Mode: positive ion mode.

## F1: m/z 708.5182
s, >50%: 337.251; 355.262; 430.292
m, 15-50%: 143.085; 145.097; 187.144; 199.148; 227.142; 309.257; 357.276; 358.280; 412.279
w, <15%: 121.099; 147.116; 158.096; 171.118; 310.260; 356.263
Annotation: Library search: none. No formula scored well. Low-mass fragments fit 158.096 C11H12N+, 147.116 C11H15+, 143.085 C11H11+. RT = 8.1 min

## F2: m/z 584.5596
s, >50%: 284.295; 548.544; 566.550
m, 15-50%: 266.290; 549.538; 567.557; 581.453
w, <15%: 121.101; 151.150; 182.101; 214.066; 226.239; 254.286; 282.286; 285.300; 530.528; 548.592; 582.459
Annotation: C36H74NO4+; most likely C36H73NO4 as [M+H]+. No structure assigned. RT = 8.6 min

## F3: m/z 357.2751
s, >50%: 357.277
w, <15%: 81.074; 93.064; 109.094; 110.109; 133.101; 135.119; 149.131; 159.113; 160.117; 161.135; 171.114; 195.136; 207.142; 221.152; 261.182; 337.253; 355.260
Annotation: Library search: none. No formula scored well. Low-mass fragments fit 149.131 C11H17+, 133.101 C10H13+. RT = 9.1 min

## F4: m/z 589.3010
s, >50%: 301.155 [C17H21N2O3+]
m, 15-50%: 288.148 [C19H18N3+]; 299.139 [C17H19N2O3+]; 302.157
w, <15%: 151.074 [C9H11O2+]; 213.101; 214.145; 227.117 [C14H15N2O+]; 241.133; 273.121 [C15H17N2O3+]; 273.162 [C21H21+]; 286.131; 300.142; 303.162; 416.365; 586.280; 587.285; 589.298 [C33H41N4O6+ (precursor)]
Annotation: C33H41N4O6+; most likely C33H40N4O6 as [M+H]+. No structure assigned. (p = 0.73). RT = 7.5 min.
Ranked candidates for C33H40N4O6 [M+H]+: CCC1=C(C)C(=Cc2[nH]c(Cc3[nH]c(C=C4NC(=O)C(CC)=C4C)c(C)c3CCC(=O)O)c(CCC(=O)O)c2C)NC1=O 25%; CCC1=C(C)C(=Cc2[nH]c(Cc3[nH]c(C=C4NC(=O)C(C)=C4CC)c(C)c3CCC(=O)O)c(CCC(=O)O)c2C)NC1=O 20%; CCC1=C(C)C(=O)N=C1Cc1[nH]c(Cc2[nH]c(CC3=NC(=O)C(C)=C3CC)c(C)c2CCC(=O)O)c(CCC(=O)O)c1C 6%; CCC1=C(C)C(=O)NC1=Cc1[nH]c(Cc2[nH]c(CC3=NC(=O)C(C)=C3CC)c(CCC(=O)O)c2C)c(C)c1CCC(=O)O 4%; not listed 45%

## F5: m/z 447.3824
s, >50%: 165.090 [C10H13O2+]
m, 15-50%: 135.079 [C9H11O+]; 149.095 [C10H13O+]; 163.075 [C10H11O2+]; 429.373 [C29H49O2+ loss of H2O]; 447.379 [C29H51O3+ (precursor)]
w, <15%: 79.055 [C6H7+]; 101.060 [C5H9O2+]; 107.084; 164.076; 166.093; 179.145; 181.085 [C10H13O3+]; 197.079; 235.175; 260.167; 307.287; 401.375 [C28H49O+ loss of CH2O2]
Annotation: C29H51O3+; most likely C29H50O3 as [M+H]+. No structure assigned. (p = 0.77). RT = 9.1 min.
Ranked candidates for C29H50O3 [M+H]+: Cc1c(C)c2c(c(C)c1O)CCC(C)(CCCC(C)CC(O)CC(C)CCCC(C)C)O2 7%; Cc1c(O)c(C)c2c(c1CO)OC(C)(CCCC(C)CCCC(C)CCCC(C)C)CC2 6%; 13-hydroxy-alpha-tocopherol, Cc1c(C)c2c(c(C)c1O)CCC(C)(CCCC(C)CCCC(C)CCCC(C)CO)O2 6%; Cc1c(C)c2c(c(C)c1O)CCC(C)(CCCCCCCCCCCCCCCCO)O2 5%; Cc1c(C)c2c(c(C)c1O)CCC(C)(CCCC(C)CCCC(C)CCC(O)C(C)C)O2 5%; not listed 71%

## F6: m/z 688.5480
s, >50%: 414.296
m, 15-50%: 339.266 [C24H35O+]; 415.309 [C26H41NO3+•]
w, <15%: 119.084 [C9H11+]; 131.085 [C10H11+]; 133.097; 145.097; 147.115; 149.129; 157.098; 185.133 [C14H17+]; 201.163 [C15H21+]; 211.150; 212.118; 215.138; 215.178 [C16H23+]; 229.158 [C16H21O+]; 416.297 [C22H42NO6+]
Annotation: [M+H]+ of C42H73NO6; a weak lead is CCCCCCCCCCCCCCCC(=O)OC1CCC2(C)C(CCC3C2CC(O)C2(C)C(C(C)CCC(=O)NCC(=O)O)CCC32)C1 or something close to it. Likely class: Steroids and steroid derivatives. (p = 0.52). RT = 9.2 min.
Ranked candidates for C42H73NO6 [M+H]+: CCCCCCCCCCCCCCCC(=O)OC1CCC2(C)C(CCC3C2CC(O)C2(C)C(C(C)CCC(=O)NCC(=O)O)CCC32)C1 38%; CCCCCCCCCCCCCCCC(=O)OC1CC2C(CCC3CC(O)CCC32C)C2CCC(C(C)CCC(=O)NCC(=O)O)C12C (in silico) 7%; CCCCCCCCCCCCCCCC(=O)OC1CC2CC(O)CCC2(C)C2CCC3(C)C(C(C)CCC(=O)NCC(=O)O)CCC3C12 (in silico) 3%; not listed 52%

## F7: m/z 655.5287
s, >50%: 145.060 [C5H9N2O3+]; 280.261 [C18H34NO+]; 308.260; 326.268 [C19H36NO3+]
m, 15-50%: 95.085 [C7H11+]; 106.048; 119.084 [C9H11+]; 147.117 [C11H15+]; 149.132 [C11H17+]; 251.237 [C17H31O+]; 309.260; 330.252; 355.264 [C24H35O2+]; 357.285; 395.292; 413.300 [C22H41N2O5+]; 637.519; 655.534
Annotation: Best ion formula, uncertain: C37H71N2O7+. This scan alone may not settle the call. (p = 0.89). RT = 9.0 min

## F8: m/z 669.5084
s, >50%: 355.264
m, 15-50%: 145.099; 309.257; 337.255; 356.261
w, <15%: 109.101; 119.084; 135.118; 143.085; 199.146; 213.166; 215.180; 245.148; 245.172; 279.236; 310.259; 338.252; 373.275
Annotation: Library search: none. No formula scored well. Low-mass fragments fit 143.085 C11H11+, 109.101 C8H13+. RT = 7.6 min

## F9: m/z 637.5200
s, >50%: 357.276 [C24H37O2+]
m, 15-50%: 93.070 [C7H9+]; 358.283
w, <15%: 83.048 [C5H7O+]; 107.085 [C8H11+]; 110.103; 133.096; 135.117 [C10H15+]; 144.066; 147.116 [C11H15+]; 148.117; 149.132 [C11H17+]; 173.130; 191.149; 215.173; 247.166; 252.187 [C19H24+•]; 263.238 [C18H31O+]
Annotation: Best ion formula, uncertain: C42H69O4+. This scan alone may not settle the call. (p = 0.69). RT = 9.1 min

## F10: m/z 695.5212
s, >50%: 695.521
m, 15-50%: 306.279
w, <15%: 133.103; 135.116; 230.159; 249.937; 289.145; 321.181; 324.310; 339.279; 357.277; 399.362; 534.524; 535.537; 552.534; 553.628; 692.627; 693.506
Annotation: Best ion formula, uncertain: C42H72NaO6+. This ion alone may not settle the call. RT = 8.2 min

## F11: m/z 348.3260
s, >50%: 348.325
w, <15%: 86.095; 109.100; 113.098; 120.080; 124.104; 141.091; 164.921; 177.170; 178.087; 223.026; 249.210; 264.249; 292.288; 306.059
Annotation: Best ion formula, uncertain: C23H42NO+. RT = 7.7 min

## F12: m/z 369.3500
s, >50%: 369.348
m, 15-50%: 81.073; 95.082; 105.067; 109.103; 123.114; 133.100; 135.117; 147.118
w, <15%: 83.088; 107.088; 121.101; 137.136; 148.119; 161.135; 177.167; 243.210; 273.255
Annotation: The ion is C27H45+. Much of the strong signal is not assigned to this ion. RT = 9.2 min

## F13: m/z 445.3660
s, >50%: 165.091 [C10H13O2+]; 427.355 [C29H47O2+ loss of H2O]; 428.363 [C29H48O2+•]
m, 15-50%: 149.098; 166.094; 429.369
w, <15%: 109.100; 111.120; 121.099; 159.078; 203.141 [C14H19O+]; 205.123 [C13H17O2+]; 207.133; 219.135; 345.274; 358.303; 399.333; 409.344 [C29H45O+ loss of 2 H2O]
Annotation: C29H49O3+; most likely C29H48O3 as [M+H]+. No structure assigned. (p = 0.82). RT = 7.5 min.
Ranked candidates for C29H48O3 [M+H]+: Cc1c(C)c2c(c(C)c1O)CC(=O)C(C)(CCCC(C)CCCC(C)CCCC(C)C)O2 4%; Cc1c(C)c2c(c(C)c1O)CCC(C)(CCCC(C)CCCC(C)CCCC(C)C=O)O2 (in silico) 3%; Cc1c(C)c2c(c(C)c1O)CCC(C)(CCCC(C)CCCC(C)CCCC1(C)CO1)O2 (in silico) 3%; not listed 90%

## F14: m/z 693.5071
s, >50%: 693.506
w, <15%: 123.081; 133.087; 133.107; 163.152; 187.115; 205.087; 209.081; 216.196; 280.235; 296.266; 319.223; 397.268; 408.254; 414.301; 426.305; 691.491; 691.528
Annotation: Best ion formula, uncertain: C42H70NaO6+. This ion alone may not settle the call. RT = 7.8 min

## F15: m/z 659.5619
s, >50%: 283.263 [C18H35O2+]; 359.291 [C24H39O2+]
m, 15-50%: 121.099; 163.149; 265.252 [C18H33O+]; 284.265; 299.259 [C18H35O3+]; 341.285 [C24H37O+]
w, <15%: 109.101 [C8H13+]; 135.116 [C10H15+]; 137.136; 149.132 [C11H17+]; 203.176; 213.184 [C13H25O2+]; 247.237; 277.215 [C18H29O2+]; 358.291; 360.304 [C24H40O2+•]
Annotation: C42H75O5+; most likely C42H74O5 as [M+H]+. No structure assigned. (p = 0.85). RT = 9.4 min

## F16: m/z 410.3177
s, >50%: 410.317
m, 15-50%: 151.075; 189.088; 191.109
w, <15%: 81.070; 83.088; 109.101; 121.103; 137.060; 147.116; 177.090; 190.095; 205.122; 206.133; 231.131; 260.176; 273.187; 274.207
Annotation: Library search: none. No formula scored well. Low-mass fragments fit 147.116 C11H15+, 137.060 C8H9O2+, 109.101 C8H13+, 81.070 C6H9+. RT = 7.9 min

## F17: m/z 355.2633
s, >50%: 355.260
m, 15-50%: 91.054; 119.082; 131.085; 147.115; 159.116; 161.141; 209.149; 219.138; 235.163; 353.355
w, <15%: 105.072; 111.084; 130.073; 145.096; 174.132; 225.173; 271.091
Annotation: The ion is C24H35O2+. Much of the strong signal is not assigned to this ion. RT = 8.4 min

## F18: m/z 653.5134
s, >50%: 355.263 [C24H35O2+]
m, 15-50%: 309.259 [C23H33+]; 337.257; 356.268
w, <15%: 107.084; 131.084 [C10H11+]; 149.133 [C11H17+]; 161.131 [C12H17+]; 183.117 [C14H15+]; 185.131 [C14H17+]; 201.168; 209.134; 263.238 [C18H31O+]; 264.244; 310.262; 338.254; 357.283; 635.507
Annotation: C42H69O5+; most likely C42H68O5 as [M+H]+. No structure assigned. (p = 0.87). RT = 9.0 min.
Ranked candidates for C42H68O5 [M+H]+: CCCCCC=CCC=CCCCCCCCC(=O)OC1CCC2(C)C(CCC3C2CC(=O)C2(C)C(C(C)CCC(=O)O)CCC32)C1 (in silico) 21%; not listed 79%

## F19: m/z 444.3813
s, >50%: 385.345 [C27H45O+ loss of C2H5NO]
m, 15-50%: 97.064 [C6H9O+]; 109.063; 123.079 [C8H11O+]; 386.350
w, <15%: 83.047; 95.084 [C7H11+]; 107.086 [C8H11+]; 109.102; 121.103; 123.059; 146.105; 155.076; 189.166; 253.179; 386.316; 407.331; 429.342
Annotation: Best ion formula, uncertain: C29H50NO2+. This scan alone may not settle the call. (p = 0.74). RT = 9.0 min

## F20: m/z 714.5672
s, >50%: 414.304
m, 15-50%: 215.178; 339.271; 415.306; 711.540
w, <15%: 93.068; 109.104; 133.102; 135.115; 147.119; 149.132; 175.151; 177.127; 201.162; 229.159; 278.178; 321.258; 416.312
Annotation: Best ion formula, uncertain: C44H76NO6+. RT = 8.8 min

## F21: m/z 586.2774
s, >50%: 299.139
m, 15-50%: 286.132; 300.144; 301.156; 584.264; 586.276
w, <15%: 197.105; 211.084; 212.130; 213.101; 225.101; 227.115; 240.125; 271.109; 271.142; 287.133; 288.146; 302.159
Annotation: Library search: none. No formula scored well. RT = 7.4 min

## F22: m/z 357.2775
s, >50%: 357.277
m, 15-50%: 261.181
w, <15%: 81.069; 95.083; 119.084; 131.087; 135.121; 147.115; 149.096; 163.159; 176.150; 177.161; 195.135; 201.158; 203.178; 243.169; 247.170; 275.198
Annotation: Best ion formula, uncertain: C24H37O2+. RT = 9.9 min

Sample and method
Species: Homo sapiens
Mass spectrometer: maXis
Study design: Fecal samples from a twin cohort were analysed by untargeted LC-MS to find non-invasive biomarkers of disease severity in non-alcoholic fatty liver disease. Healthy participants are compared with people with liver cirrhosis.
Run details: clinical group: healthy; material: feces; extract: methanol-water (1:1); method: reverse phase C18, ESI positive, maXis II
Title: twin study
Keywords: fecal, NAFLD, twins
